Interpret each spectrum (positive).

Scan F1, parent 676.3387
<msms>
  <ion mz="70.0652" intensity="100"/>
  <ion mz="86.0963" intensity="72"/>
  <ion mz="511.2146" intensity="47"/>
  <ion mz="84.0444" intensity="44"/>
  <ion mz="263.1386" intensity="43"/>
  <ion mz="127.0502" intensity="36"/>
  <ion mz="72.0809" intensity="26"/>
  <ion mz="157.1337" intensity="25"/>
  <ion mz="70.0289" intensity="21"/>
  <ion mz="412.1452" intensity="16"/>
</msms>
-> Small ions: 157.1337 C8H17N2O+, 127.0502 C5H7N2O2+, 86.0963 C5H12N+, 84.0444 C4H6NO+, 72.0809 C4H10N+, 70.0652 C4H8N+, 70.0289 C3H4NO+. Possible markers: 84.0444 (glutamate or glutamine fragment), 70.0652 (proline immonium). No confident formula. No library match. It comes off at 4.2 min.

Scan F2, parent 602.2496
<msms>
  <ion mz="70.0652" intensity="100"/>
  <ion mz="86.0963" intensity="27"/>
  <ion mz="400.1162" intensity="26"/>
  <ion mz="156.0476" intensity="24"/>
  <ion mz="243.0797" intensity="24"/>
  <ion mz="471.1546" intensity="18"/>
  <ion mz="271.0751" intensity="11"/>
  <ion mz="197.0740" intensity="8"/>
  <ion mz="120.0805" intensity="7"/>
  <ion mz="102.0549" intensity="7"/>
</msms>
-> Small ions: 120.0805 C8H10N+, 102.0549 C4H8NO2+, 86.0963 C5H12N+, 70.0652 C4H8N+. Possible markers: 86.0963 (leucine or isoleucine immonium), 70.0652 (proline immonium). No confident formula. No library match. It comes off at 4.3 min.

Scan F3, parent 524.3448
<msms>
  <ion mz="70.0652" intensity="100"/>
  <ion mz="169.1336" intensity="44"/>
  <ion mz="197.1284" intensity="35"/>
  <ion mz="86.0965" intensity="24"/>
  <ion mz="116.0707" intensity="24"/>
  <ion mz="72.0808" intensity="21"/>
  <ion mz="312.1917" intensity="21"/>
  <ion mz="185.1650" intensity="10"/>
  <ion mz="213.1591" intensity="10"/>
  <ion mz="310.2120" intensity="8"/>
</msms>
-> [M+H]+ of C26H45N5O6; a weak lead is CC(C)CC(NC(=O)C(N)C(C)C)C(=O)N1CCCC1C(=O)NC(C(=O)N1CCCC1C(=O)O)C(C)C or something close to it. Likely class: Polypeptides. It comes off at 4.3 min.
Annotated peaks: 70.0652 C4H8N+ | 72.0808 C4H10N+ | 86.0965 C5H12N+ | 116.0707 C5H10NO2+ | 169.1336 C9H17N2O+ | 185.1650 C10H21N2O+ | 197.1284 C10H17N2O2+ | 213.1591 C11H21N2O2+ | 310.2120 C16H28N3O3+ | 312.1917 C15H26N3O4+
Possible structures for C26H45N5O6 [M+H]+ (probability): 60% CC(C)CC(NC(=O)C(N)C(C)C)C(=O)N1CCCC1C(=O)NC(C(=O)N1CCCC1C(=O)O)C(C)C | 3% CCC(C)C(NC(=O)C(N)C(C)C)C(=O)N1CCCC1C(=O)NC(C(=O)N1CCCC1C(=O)O)C(C)C (in silico) | 37% something else

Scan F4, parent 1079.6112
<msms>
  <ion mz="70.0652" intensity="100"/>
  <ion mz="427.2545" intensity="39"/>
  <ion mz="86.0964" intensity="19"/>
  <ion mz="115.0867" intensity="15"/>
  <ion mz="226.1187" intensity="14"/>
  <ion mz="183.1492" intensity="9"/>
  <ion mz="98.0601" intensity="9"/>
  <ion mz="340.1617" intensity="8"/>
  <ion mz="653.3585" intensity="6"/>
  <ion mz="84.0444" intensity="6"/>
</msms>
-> Ion formula probably C49H83N12O15+. It comes off at 4.3 min.
Annotated peaks: 70.0652 C4H8N+ | 84.0444 C4H6NO+ | 86.0964 C5H12N+ | 98.0601 C5H8NO+ | 115.0867 C5H11N2O+ | 183.1492 C10H19N2O+ | 226.1187 C10H16N3O3+

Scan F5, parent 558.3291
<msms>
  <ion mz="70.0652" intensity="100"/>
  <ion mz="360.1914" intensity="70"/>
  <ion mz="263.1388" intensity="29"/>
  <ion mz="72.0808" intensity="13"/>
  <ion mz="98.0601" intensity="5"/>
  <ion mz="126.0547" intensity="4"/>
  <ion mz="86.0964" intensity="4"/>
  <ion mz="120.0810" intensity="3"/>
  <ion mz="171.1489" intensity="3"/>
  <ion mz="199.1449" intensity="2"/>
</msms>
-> [M+H]+ of C29H43N5O6; probably CC(C)C(N)C(=O)NC(C(=O)N1CCCC1C(=O)N1CCCC1C(=O)NC(Cc1ccccc1)C(=O)O)C(C)C or a near isomer. It comes off at 4.4 min.
Annotated peaks: 70.0652 C4H8N+ | 72.0808 C4H10N+ | 86.0964 C5H12N+ | 98.0601 C5H8NO+ | 126.0547 C6H8NO2+ | 263.1388 C14H19N2O3+ | 360.1914 C19H26N3O4+
Possible structures for C29H43N5O6 [M+H]+ (probability): 78% CC(C)C(N)C(=O)NC(C(=O)N1CCCC1C(=O)N1CCCC1C(=O)NC(Cc1ccccc1)C(=O)O)C(C)C | 22% something else

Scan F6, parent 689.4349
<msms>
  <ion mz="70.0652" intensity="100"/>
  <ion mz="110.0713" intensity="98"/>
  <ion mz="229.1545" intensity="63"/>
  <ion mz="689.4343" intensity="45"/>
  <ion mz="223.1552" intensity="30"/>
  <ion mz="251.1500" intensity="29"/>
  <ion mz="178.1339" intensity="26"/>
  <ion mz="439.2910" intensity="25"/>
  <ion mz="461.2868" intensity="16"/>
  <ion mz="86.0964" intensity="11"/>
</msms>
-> Ion formula probably C34H57N8O7+. This spectrum alone may not be enough to confirm it. It comes off at 4.5 min.
Annotated peaks: 70.0652 C4H8N+ | 86.0964 C5H12N+ | 110.0713 C5H8N3+ | 178.1339 C10H16N3+ | 223.1552 C11H19N4O+ | 229.1545 C11H21N2O3+ | 439.2910 C22H39N4O5+ | 461.2868 C23H37N6O4+ | 689.4343 C34H57N8O7+ precursor
Possible structures for C34H56N8O7 [M+H]+ (probability): 34% CC(C)CC(N)C(=O)NC(Cc1cnc[nH]1)C(=O)NC(CC(C)C)C(=O)N1CCCC1C(=O)NC(CC(C)C)C(=O)N1CCCC1C(=O)O | 66% something else

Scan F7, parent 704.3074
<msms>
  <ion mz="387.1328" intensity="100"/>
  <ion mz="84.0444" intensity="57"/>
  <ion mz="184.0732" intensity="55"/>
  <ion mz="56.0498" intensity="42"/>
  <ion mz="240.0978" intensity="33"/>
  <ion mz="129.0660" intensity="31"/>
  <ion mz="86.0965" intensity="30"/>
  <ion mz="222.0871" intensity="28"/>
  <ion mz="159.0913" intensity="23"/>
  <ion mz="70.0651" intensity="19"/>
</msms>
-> Small ions: 159.0913 C10H11N2+, 129.0660 C5H9N2O2+, 86.0965 C5H12N+, 84.0444 C4H6NO+, 70.0651 C4H8N+, 56.0498 C3H6N+. Possible markers: 159.0913 (tryptophan immonium), 84.0444 (glutamate or glutamine fragment), 70.0651 (proline immonium). No confident formula. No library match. It comes off at 4.5 min.

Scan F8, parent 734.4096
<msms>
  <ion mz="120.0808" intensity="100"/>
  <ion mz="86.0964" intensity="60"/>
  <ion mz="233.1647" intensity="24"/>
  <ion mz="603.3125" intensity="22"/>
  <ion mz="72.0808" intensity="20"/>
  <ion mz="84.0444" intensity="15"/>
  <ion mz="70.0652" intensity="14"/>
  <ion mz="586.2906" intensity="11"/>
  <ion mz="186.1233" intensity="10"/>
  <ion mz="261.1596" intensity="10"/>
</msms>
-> Ion formula probably C35H56N7O10+. It comes off at 4.5 min.
Annotated peaks: 70.0652 C4H8N+ | 72.0808 C4H10N+ | 84.0444 C4H6NO+ | 86.0964 C5H12N+ | 120.0808 C8H10N+ | 186.1233 C8H16N3O2+ | 233.1647 C14H21N2O+ | 261.1596 C15H21N2O2+ | 603.3125 C29H43N6O8+

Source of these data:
Organism: Homo sapiens
MS platform: Q Exactive
Clinical group: cystic fibrosis
Treatment: after Trikafta
Study: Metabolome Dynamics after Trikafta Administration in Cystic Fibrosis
Tags: Cystic fibrosis, TRIKAFTA
